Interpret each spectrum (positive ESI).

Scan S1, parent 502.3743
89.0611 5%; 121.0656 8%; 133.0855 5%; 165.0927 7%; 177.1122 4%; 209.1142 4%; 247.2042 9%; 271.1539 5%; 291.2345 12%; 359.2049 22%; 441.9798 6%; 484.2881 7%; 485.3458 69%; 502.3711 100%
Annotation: Ion C27H52NO7+, likely [M+NH4]+ of C27H48O7; structure open. A better scan would help confirm this. (p = 0.77). RT = 89 s.
Structure candidates for C27H48O7 [M+NH4]+, most likely first: 27% CCCCCCCCCc1ccc(OCCOCCOCCOCCOCCOCCO)cc1; 4% CCCCCCC(C)(C)c1ccc(OCCOCCOCCOCCOCCOCCO)cc1; 3% CCC(C)CCC(CC)c1ccc(OCCOCCOCCOCCOCCOCCO)cc1; 66% none of these
Annotated peaks: m/z 121.0656 C8H9O+; m/z 271.1539 C14H23O5+; m/z 359.2049 C18H31O7+; m/z 485.3458 C27H49O7+ (NH3 lost); m/z 502.3711 C27H52NO7+ (precursor)

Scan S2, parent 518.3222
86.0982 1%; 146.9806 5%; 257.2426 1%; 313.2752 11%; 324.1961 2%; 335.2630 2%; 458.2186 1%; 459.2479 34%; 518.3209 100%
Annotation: A weak lead: LPC 16:0, C24H50NO7P, [M+Na]+. (p = 0.62). RT = 90 s.
Annotated peaks: m/z 313.2752 C19H37O3+; m/z 459.2479 C21H41NaO7P+ (C3H9N lost); m/z 518.3209 C24H50NNaO7P+ (precursor)

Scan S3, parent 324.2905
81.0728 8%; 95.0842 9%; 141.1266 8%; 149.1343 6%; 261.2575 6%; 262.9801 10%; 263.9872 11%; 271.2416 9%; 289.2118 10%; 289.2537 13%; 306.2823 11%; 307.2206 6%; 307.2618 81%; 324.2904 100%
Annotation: Tentative composition C20H38NO2+. A better scan would help confirm this. (p = 0.71). RT = 92 s.
Annotated peaks: m/z 141.1266 C9H17O+; m/z 261.2575 C19H33+ (CH5NO2 lost); m/z 271.2416 C20H31+ (2 H2O + NH3 lost); m/z 289.2537 C20H33O+ (H2O + NH3 lost); m/z 307.2618 C20H35O2+ (NH3 lost); m/z 324.2904 C20H38NO2+ (precursor)

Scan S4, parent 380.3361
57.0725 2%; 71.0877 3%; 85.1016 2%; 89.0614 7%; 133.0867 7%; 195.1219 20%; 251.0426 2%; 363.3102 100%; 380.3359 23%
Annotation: Likely 3,6,9,12-Tetraoxatetracosan-1-ol, CCCCCCCCCCCCOCCOCCOCCOCCO or a close isomer (C20H42O5, [M+NH4]+). Likely class: Organooxygen compounds. (p = 0.74). RT = 92 s.
Structure candidates for C20H42O5 [M+NH4]+, most likely first: 74% 3,6,9,12-Tetraoxatetracosan-1-ol, CCCCCCCCCCCCOCCOCCOCCOCCO; 3% 2-[2-[2-[2-(9-methylundecoxy)ethoxy]ethoxy]ethoxy]ethanol, CCC(C)CCCCCCCCOCCOCCOCCOCCO; 3% 2-[2-[2-[2-(10-methylundecoxy)ethoxy]ethoxy]ethoxy]ethanol, CC(C)CCCCCCCCCOCCOCCOCCOCCO; 20% none of these
Annotated peaks: m/z 195.1219 C8H19O5+; m/z 363.3102 C20H43O5+ (NH3 lost); m/z 380.3359 C20H46NO5+ (precursor)

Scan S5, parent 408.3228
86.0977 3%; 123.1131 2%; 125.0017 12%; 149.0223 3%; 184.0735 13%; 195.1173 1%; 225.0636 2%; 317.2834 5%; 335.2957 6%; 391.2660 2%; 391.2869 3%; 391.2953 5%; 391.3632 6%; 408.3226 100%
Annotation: The ion is C21H47NO4P+. RT = 96 s

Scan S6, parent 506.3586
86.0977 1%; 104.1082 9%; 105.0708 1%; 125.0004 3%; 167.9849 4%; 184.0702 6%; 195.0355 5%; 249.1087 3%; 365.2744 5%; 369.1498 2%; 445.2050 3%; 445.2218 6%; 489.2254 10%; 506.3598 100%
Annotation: The ion is C26H53NO6P+. RT = 98 s

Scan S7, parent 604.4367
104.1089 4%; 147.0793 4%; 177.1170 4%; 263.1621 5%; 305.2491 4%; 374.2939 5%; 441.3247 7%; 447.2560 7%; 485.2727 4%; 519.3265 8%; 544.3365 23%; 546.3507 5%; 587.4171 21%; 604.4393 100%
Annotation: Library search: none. No formula scored well. RT = 98 s

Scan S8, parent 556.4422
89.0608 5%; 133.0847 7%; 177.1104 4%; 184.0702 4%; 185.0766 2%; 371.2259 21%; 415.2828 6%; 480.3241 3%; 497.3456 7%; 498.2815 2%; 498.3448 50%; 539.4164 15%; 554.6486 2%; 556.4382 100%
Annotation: The ion is C28H62NO9+. A better scan would help confirm this. RT = 100 s

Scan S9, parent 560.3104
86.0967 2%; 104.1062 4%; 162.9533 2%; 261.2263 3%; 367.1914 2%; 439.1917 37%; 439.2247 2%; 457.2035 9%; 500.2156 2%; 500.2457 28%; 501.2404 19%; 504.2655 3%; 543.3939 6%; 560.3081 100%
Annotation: Tentative composition C26H52KNO7P+. RT = 103 s

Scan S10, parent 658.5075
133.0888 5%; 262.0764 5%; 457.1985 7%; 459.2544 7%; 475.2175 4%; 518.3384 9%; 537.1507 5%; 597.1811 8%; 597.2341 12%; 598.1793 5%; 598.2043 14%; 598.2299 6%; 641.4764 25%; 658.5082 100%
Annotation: Tentative composition C33H72NO11+. A better scan would help confirm this. RT = 103 s

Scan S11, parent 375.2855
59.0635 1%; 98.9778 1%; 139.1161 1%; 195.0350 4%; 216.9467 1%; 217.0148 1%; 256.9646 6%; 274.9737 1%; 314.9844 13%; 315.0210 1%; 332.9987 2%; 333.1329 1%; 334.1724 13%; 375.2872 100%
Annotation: The ion is C22H40NaO3+. This ion alone may not settle the call. RT = 112 s

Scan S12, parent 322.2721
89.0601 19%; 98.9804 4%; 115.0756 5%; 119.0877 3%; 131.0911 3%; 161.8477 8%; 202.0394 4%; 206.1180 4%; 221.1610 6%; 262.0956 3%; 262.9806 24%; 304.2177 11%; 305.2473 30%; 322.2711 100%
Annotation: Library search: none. No formula scored well. Neutral losses: NH3 to 305.2473. By mass alone: 89.0601 C4H9O2+. Often a marker: 89.0601 (polyethylene glycol unit); isomers are possible. RT = 114 s

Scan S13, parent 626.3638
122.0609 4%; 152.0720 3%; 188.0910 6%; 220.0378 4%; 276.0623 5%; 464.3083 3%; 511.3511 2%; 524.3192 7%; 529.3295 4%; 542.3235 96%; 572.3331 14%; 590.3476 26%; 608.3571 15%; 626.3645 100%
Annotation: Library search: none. No formula scored well. Neutral losses: H2O to 608.3571, 2 H2O to 590.3476, 3 H2O to 572.3331. RT = 116 s

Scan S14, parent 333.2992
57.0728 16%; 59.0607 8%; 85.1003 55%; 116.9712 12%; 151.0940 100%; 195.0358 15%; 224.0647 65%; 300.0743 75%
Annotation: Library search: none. No formula scored well. By mass alone: 85.1003 C6H13+, 59.0607 C2H7N2+. RT = 117 s

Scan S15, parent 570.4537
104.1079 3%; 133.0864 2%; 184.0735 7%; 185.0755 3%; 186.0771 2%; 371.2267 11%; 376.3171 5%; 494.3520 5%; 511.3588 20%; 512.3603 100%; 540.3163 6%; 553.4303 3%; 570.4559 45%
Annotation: Ion C29H64NO9+, likely [M+NH4]+ of C29H60O9; structure open. Much of the strong signal is not assigned to this ion. RT = 120 s

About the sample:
Sample origin: Mus musculus
Health: diabetic
Method: positive ion mode
Material: Sciatic Nerve
Genotype: db/db diabetic
Dataset: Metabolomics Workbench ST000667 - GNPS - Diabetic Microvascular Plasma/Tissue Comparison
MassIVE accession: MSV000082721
